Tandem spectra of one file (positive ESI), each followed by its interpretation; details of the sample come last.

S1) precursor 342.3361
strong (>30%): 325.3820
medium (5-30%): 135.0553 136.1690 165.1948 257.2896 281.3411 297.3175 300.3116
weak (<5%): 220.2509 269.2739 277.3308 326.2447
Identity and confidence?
Tentative composition C21H44NO2+. Much of the strong signal is not assigned to this ion. Eluted at 23.0 min.

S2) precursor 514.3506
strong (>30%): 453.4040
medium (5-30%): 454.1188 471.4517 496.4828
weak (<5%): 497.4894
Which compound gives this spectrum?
Tentative composition C24H53NO8P+. A better scan would help confirm this. Much of the strong signal is not assigned to this ion. Eluted at 23.0 min.

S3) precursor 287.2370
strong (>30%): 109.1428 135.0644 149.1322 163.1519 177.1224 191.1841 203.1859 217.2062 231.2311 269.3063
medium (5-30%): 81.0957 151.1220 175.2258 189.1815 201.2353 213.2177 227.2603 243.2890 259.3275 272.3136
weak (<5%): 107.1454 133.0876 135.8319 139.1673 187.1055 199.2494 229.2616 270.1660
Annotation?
Ion formula C20H31O+; adduct and structure open. A better scan would help confirm this. Much of the strong signal is not assigned to this ion. Eluted at 23.6 min.

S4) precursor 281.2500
strong (>30%): 95.0858 [C7H11+] 109.1014 [C8H13+] 123.1171 [C9H15+] 137.1326 [C10H17+] 151.1482 [C11H19+] 165.1640 [C12H21+] 235.2422 [C17H31+ loss of CH2O2] 245.2265 [C18H29+ loss of 2 H2O] 246.2299 263.2373 [C18H31O+ loss of H2O] 264.2413
medium (5-30%): 97.1014 [C7H13+] 111.1172 [C8H15+] 113.0599 [C6H9O2+] 123.0806 [C8H11O+] 127.0756 [C7H11O2+] 137.0965 [C9H13O+] 141.0912 [C8H13O2+] 151.1117 [C10H15O+] 155.1069 [C9H15O2+] 165.1279 [C11H17O+] 169.1224 [C10H17O2+] 179.1431 [C12H19O+] 179.1798 [C13H23+] 183.1381 [C11H19O2+ loss of C7H14] 193.1590 [C13H21O+ loss of C5H12O] 197.1538 [C12H21O2+ loss of C6H12] 207.1747 [C14H23O+ loss of C4H10O]
Best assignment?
Tentative composition C18H33O2+. Eluted at 23.1 min.

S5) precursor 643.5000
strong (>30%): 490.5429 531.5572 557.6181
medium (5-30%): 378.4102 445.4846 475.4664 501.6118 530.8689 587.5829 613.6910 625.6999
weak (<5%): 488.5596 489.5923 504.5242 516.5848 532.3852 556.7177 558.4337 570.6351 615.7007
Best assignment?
Reads as inorganic or metal-containing ion. A better scan would help confirm this. Eluted at 23.4 min.

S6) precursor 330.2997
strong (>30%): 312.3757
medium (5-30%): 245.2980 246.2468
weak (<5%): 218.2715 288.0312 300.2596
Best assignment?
Ion formula C19H40NO3+; adduct and structure open. Much of the strong signal is not assigned to this ion. Eluted at 23.5 min.

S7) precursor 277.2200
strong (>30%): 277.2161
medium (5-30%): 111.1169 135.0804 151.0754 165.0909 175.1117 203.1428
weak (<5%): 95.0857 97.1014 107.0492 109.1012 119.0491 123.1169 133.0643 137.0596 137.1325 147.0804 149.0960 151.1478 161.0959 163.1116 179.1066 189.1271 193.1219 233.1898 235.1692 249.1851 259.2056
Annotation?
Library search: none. Formula: undetermined. Eluted at 22.8 min.

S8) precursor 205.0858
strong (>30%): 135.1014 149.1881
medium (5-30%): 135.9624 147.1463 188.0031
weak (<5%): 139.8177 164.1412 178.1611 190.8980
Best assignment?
Tentative composition C12H13O3+. A better scan would help confirm this. Much of the strong signal is not assigned to this ion. Eluted at 23.2 min.

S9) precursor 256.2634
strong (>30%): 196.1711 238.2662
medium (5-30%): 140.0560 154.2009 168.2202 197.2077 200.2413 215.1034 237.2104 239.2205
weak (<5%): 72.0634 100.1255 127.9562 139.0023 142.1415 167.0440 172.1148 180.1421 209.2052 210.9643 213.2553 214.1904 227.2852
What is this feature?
Tentative composition C16H34NO+. A better scan would help confirm this. Much of the strong signal is not assigned to this ion. Eluted at 23.1 min.

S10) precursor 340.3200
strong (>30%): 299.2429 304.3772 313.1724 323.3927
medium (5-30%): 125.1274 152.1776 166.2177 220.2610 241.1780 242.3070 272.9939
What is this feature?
Ion formula C21H42NO2+; adduct and structure open. A better scan would help confirm this. Much of the strong signal is not assigned to this ion. Eluted at 23.4 min.

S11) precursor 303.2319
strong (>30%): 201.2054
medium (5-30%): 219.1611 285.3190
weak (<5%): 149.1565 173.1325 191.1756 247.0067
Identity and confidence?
Tentative composition C20H31O2+. A better scan would help confirm this. Much of the strong signal is not assigned to this ion. Eluted at 23.2 min.

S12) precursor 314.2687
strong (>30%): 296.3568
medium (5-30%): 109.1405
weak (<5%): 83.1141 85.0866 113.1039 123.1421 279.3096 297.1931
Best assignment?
Tentative composition C18H36NO3+. Much of the strong signal is not assigned to this ion. Eluted at 23.4 min.

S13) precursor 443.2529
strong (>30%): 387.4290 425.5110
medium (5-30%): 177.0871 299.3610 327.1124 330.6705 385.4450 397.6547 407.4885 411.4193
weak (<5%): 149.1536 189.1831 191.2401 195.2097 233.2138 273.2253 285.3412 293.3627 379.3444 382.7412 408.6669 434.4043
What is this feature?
Tentative composition C21H41NaO6P+. A better scan would help confirm this. Eluted at 23.1 min.

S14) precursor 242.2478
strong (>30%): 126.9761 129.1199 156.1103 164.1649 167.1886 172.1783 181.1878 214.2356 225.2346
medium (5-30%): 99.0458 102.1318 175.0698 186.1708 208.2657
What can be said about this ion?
Tentative composition C15H32NO+. A better scan would help confirm this. Much of the strong signal is not assigned to this ion. Eluted at 23.3 min.

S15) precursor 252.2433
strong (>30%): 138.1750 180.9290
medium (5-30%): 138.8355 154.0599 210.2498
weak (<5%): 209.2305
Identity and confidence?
Ion formula C15H30N3+; adduct and structure open. A better scan would help confirm this. Much of the strong signal is not assigned to this ion. Eluted at 23.3 min.

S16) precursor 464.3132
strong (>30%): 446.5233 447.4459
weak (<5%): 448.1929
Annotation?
Ion formula C23H47NO6P+; adduct and structure open. A better scan would help confirm this. Much of the strong signal is not assigned to this ion. Eluted at 23.2 min.

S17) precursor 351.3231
strong (>30%): 239.1982 [C11H23N6+] 351.3236 [precursor]
medium (5-30%): 127.0729
weak (<5%): 109.1014 123.1171 295.1845
Which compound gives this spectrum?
C19H39N6+; most likely C19H38N6 as [M+H]+. No structure assigned. Eluted at 22.9 min.
Candidates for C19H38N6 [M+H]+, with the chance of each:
  CC(C)(C)CC(C)(C)Nc1nc(N)nc(NC(C)(C)CC(C)(C)C)n1 (in silico): 0.18
  other: 0.82

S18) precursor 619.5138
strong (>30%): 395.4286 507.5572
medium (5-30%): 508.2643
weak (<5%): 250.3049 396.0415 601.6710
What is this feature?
Reads as inorganic or metal-containing ion. A better scan would help confirm this. Eluted at 23.6 min.

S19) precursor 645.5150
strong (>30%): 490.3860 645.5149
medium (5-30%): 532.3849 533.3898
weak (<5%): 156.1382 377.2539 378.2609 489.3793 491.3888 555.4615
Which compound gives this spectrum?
Reads as inorganic or metal-containing ion. A better scan would help confirm this. Eluted at 23.0 min.

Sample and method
Source: Homo sapiens
Acquired on: LTQ Orbitrap Velos
Study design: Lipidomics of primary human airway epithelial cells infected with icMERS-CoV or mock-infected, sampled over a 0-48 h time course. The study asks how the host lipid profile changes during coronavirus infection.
Sample: method: lipidomics LC-MS/MS positive mode, HSS T3 column, LTQ Orbitrap Velos; time: 48 h; material: primary human airway epithelial cells; treatment: icMERS-CoV infection
Study: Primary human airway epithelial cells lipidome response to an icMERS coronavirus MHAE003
